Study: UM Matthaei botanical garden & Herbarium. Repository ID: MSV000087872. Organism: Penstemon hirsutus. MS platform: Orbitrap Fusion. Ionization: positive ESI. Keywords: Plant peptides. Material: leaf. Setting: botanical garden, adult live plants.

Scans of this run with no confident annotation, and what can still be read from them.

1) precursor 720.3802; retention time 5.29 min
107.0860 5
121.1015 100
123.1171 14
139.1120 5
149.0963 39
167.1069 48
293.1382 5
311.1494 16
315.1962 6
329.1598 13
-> Tentative formulas, best first: C34H58NO15+ 0.71. Top candidate: [M+NH4]+ of C34H54O15. If C34H58NO15+: assigned ions: 329.1598 C16H25O7+, 315.1962 C20H27O3+, 311.1494 C16H23O6+, 293.1382 C16H21O5+, 139.1120 C9H15O+, 123.1171 C9H15+, 107.0860 C8H11+.

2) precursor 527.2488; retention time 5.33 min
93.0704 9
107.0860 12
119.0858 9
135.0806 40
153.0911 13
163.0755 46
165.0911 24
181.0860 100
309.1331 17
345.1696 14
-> Likely formula C26H38O11 ([M+H]+, ion C26H39O11+). Class: Prenol lipids.
Peaks:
m/z 93.0704 C7H9+
m/z 107.0860 C8H11+
m/z 119.0858 C9H11+
m/z 153.0911 C9H13O2+
m/z 181.0860 C10H13O3+
m/z 309.1331 C16H21O6+
m/z 345.1696 C20H25O5+

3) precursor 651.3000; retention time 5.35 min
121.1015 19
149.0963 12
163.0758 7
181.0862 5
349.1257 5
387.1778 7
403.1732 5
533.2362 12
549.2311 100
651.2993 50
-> Best ion formula, uncertain: C33H47O13+. This scan alone may not settle the call.
Peaks:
m/z 181.0862 C10H13O3+
m/z 533.2362 C28H37O10+
m/z 549.2311 C28H37O11+
m/z 651.2993 C33H47O13+ (precursor)

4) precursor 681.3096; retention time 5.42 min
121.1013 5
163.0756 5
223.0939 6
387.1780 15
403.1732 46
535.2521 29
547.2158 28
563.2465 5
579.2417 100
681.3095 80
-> Best ion formula, uncertain: C32H50NaO14+.
Peaks:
m/z 223.0939 C10H16NaO4+
m/z 387.1780 C20H28NaO6+
m/z 403.1732 C20H28NaO7+
m/z 535.2521 C26H40NaO10+
m/z 547.2158 C26H36NaO11+
m/z 681.3095 C32H50NaO14+ (precursor)

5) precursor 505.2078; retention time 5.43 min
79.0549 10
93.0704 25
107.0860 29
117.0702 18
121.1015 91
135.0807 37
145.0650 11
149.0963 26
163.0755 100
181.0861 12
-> Best ion formula, uncertain: C26H33O10+.
Peaks:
m/z 79.0549 C6H7+
m/z 93.0704 C7H9+
m/z 107.0860 C8H11+
m/z 117.0702 C9H9+
m/z 145.0650 C10H9O+
m/z 181.0861 C10H13O3+

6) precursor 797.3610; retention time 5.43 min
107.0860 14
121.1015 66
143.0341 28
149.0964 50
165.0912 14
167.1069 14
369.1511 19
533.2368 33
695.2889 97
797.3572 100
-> By mass alone: 107.0860 C8H11+.

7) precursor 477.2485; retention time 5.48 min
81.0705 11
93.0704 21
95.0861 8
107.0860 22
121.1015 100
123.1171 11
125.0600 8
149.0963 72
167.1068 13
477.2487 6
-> [M+H-2H2O]+ of C26H40O10; a weak lead is Cuniloside, CC(C)(O)C1CC=C(C(=O)OCC2OC(OC(=O)C3=CCC(C(C)(C)O)CC3)C(O)C(O)C2O)CC1 or something close to it.
Peaks:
m/z 81.0705 C6H9+
m/z 93.0704 C7H9+
m/z 95.0861 C7H11+
m/z 107.0860 C8H11+
m/z 123.1171 C9H15+
m/z 125.0600 C7H9O2+
m/z 477.2487 C26H37O8+ (precursor)

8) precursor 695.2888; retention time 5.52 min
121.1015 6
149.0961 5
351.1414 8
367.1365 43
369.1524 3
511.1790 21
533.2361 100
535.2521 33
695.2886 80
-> Best ion formula, uncertain: C32H48NaO15+.
Peaks:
m/z 351.1414 C16H24NaO7+
m/z 367.1365 C16H24NaO8+
m/z 533.2361 C26H38NaO10+
m/z 695.2886 C32H48NaO15+ (precursor)

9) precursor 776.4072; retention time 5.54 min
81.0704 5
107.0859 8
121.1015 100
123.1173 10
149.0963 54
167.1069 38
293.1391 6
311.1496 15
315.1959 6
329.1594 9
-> Best ion formula, uncertain: C37H62NO16+. This scan alone may not settle the call.
Peaks:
m/z 81.0704 C6H9+
m/z 107.0859 C8H11+
m/z 123.1173 C9H15+
m/z 293.1391 C16H21O5+
m/z 311.1496 C16H23O6+
m/z 315.1959 C20H27O3+
m/z 329.1594 C16H25O7+

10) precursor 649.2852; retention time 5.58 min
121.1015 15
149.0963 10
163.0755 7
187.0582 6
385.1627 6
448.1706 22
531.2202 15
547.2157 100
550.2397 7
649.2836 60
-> Best ion formula, uncertain: C31H46NaO13+. This scan alone may not settle the call.
Peaks:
m/z 187.0582 C6H12NaO5+
m/z 385.1627 C20H26NaO6+
m/z 448.1706 C21H29NaO9+•
m/z 531.2202 C26H36NaO10+
m/z 649.2836 C31H46NaO13+ (precursor)

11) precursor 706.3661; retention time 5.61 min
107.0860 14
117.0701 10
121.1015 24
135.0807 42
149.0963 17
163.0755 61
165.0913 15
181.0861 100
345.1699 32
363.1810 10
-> Best ion formula, uncertain: C33H56NO15+.
Peaks:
m/z 107.0860 C8H11+
m/z 117.0701 C9H9+
m/z 181.0861 C10H13O3+
m/z 345.1699 C20H25O5+
m/z 363.1810 C20H27O6+

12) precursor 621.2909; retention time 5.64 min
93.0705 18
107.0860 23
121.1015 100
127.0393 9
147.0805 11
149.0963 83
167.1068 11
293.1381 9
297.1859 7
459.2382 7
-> Best ion formula, uncertain: C32H45O12+.
Peaks:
m/z 93.0705 C7H9+
m/z 107.0860 C8H11+
m/z 127.0393 C6H7O3+
m/z 293.1381 C16H21O5+
m/z 297.1859 C20H25O2+
m/z 459.2382 C26H35O7+

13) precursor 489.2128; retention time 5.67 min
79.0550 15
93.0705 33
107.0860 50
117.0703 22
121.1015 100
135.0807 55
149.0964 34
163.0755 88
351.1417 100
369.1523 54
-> Best ion formula, uncertain: C26H33O9+.
Peaks:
m/z 79.0550 C6H7+
m/z 93.0705 C7H9+
m/z 107.0860 C8H11+
m/z 117.0703 C9H9+

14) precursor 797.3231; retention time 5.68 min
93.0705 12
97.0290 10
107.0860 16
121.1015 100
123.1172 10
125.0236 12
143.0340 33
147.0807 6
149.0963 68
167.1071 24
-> Best ion formula, uncertain: C38H53O18+.
Peaks:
m/z 93.0705 C7H9+
m/z 97.0290 C5H5O2+
m/z 107.0860 C8H11+
m/z 123.1172 C9H15+
m/z 125.0236 C6H5O3+
m/z 143.0340 C6H7O4+

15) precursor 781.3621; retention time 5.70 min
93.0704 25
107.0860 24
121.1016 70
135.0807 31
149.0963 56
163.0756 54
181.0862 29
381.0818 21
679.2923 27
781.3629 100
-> By mass alone: 107.0860 C8H11+, 93.0704 C7H9+.

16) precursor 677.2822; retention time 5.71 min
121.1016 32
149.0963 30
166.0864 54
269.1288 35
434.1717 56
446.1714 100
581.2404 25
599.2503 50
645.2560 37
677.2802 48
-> Best ion formula, uncertain: C35H41N4O10+.
Peaks:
m/z 166.0864 C9H12NO2+
m/z 269.1288 C16H17N2O2+
m/z 434.1717 C24H24N3O5+
m/z 446.1714 C25H24N3O5+
m/z 599.2503 C33H35N4O7+ loss of C2H6O3
m/z 645.2560 C34H37N4O9+ loss of CH4O
m/z 677.2802 C35H41N4O10+ (precursor)

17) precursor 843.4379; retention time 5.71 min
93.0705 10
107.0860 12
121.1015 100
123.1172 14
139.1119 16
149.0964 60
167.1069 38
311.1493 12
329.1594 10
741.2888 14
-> Best ion formula, uncertain: C42H67O17+.
Peaks:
m/z 93.0705 C7H9+
m/z 107.0860 C8H11+
m/z 123.1172 C9H15+
m/z 139.1119 C9H15O+
m/z 311.1493 C16H23O6+
m/z 329.1594 C16H25O7+

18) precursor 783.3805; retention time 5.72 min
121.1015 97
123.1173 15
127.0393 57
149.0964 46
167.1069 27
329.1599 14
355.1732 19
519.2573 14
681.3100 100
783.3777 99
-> By mass alone: 127.0393 C6H7O3+, 123.1173 C9H15+.

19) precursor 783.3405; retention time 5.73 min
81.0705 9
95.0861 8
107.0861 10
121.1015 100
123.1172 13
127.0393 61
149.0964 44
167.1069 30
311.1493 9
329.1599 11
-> Best ion formula, uncertain: C38H55O17+.
Peaks:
m/z 81.0705 C6H9+
m/z 95.0861 C7H11+
m/z 107.0861 C8H11+
m/z 123.1172 C9H15+
m/z 127.0393 C6H7O3+
m/z 311.1493 C16H23O6+
m/z 329.1599 C16H25O7+

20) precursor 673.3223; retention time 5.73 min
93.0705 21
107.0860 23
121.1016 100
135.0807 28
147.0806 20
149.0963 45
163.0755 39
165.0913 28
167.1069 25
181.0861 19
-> Best ion formula, uncertain: C36H49O12+.
Peaks:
m/z 93.0705 C7H9+
m/z 107.0860 C8H11+
m/z 181.0861 C10H13O3+

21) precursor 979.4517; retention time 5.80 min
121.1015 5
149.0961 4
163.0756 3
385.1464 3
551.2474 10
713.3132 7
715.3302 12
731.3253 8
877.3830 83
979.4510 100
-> Best ion formula, uncertain: C47H72NaO20+.
Peaks:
m/z 385.1464 C16H26NaO9+
m/z 713.3132 C36H50NaO13+
m/z 979.4510 C47H72NaO20+ (precursor)

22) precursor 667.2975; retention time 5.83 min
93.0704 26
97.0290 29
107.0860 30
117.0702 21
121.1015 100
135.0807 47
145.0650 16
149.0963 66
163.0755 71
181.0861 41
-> By mass alone: 117.0702 C9H9+, 107.0860 C8H11+, 97.0290 C5H5O2+, 93.0704 C7H9+. Tentative formulas, best first: C33H47O14+ 0.42.

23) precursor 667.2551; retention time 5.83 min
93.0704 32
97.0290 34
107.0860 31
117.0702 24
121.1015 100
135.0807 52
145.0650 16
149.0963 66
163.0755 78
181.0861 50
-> Likely formula C32H42O15 ([M+H]+, ion C32H43O15+).
Peaks:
m/z 93.0704 C7H9+
m/z 97.0290 C5H5O2+
m/z 107.0860 C8H11+
m/z 117.0702 C9H9+
m/z 145.0650 C10H9O+
m/z 181.0861 C10H13O3+

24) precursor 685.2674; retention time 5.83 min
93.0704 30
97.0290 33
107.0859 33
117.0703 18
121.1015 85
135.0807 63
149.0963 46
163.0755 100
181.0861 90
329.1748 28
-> Likely formula C32H44O16 ([M+H]+, ion C32H45O16+). Class: Prenol lipids.
Peaks:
m/z 93.0704 C7H9+
m/z 97.0290 C5H5O2+
m/z 107.0859 C8H11+
m/z 117.0703 C9H9+
m/z 181.0861 C10H13O3+
m/z 329.1748 C20H25O4+

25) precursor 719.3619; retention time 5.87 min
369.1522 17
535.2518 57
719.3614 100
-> Best ion formula, uncertain: C36H56NaO13+.
Peaks:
m/z 369.1522 C16H26NaO8+
m/z 719.3614 C36H56NaO13+ (precursor)
Ranked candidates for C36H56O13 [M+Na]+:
Periplocin, COC1CC(OC2CCC3(C)C4CCC5(C)C(C6=CC(=O)OC6)CCC5(O)C4CCC3(O)C2)OC(C)C1OC1OC(CO)C(O)C(O)C1O, p=13%
none of these, p=87%

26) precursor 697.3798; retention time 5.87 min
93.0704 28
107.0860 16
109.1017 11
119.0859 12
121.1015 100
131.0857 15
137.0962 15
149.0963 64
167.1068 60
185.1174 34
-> Best ion formula, uncertain: C36H57O13+.
Peaks:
m/z 93.0704 C7H9+
m/z 107.0860 C8H11+
m/z 109.1017 C8H13+
m/z 119.0859 C9H11+
m/z 131.0857 C10H11+
m/z 137.0962 C9H13O+
m/z 185.1174 C10H17O3+

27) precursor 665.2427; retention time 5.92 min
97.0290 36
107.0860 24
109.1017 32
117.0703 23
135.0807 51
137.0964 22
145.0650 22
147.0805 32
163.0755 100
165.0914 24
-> Best ion formula, uncertain: C32H41O15+.
Peaks:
m/z 97.0290 C5H5O2+
m/z 107.0860 C8H11+
m/z 109.1017 C8H13+
m/z 117.0703 C9H9+
m/z 137.0964 C9H13O+
m/z 145.0650 C10H9O+

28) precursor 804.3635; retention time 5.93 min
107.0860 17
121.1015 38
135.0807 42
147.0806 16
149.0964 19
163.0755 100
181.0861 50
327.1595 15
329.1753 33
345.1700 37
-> Likely formula C37H54O18 ([M+NH4]+, ion C37H58NO18+). This scan alone may not settle the call.
Peaks:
m/z 107.0860 C8H11+
m/z 181.0861 C10H13O3+
m/z 327.1595 C20H23O4+
m/z 329.1753 C20H25O4+
m/z 345.1700 C20H25O5+

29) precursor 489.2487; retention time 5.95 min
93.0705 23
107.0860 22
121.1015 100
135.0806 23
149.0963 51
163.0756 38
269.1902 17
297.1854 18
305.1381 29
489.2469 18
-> Tentative formulas, best first: C27H37O8+ 0.77. If C27H37O8+: fragment formulas: 305.1381 C17H21O5+, 297.1854 C20H25O2+, 269.1902 C19H25O+, 107.0860 C8H11+, 93.0705 C7H9+.

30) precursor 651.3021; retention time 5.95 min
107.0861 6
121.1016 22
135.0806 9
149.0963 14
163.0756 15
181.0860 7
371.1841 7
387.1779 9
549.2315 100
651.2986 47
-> By mass alone: 107.0861 C8H11+.
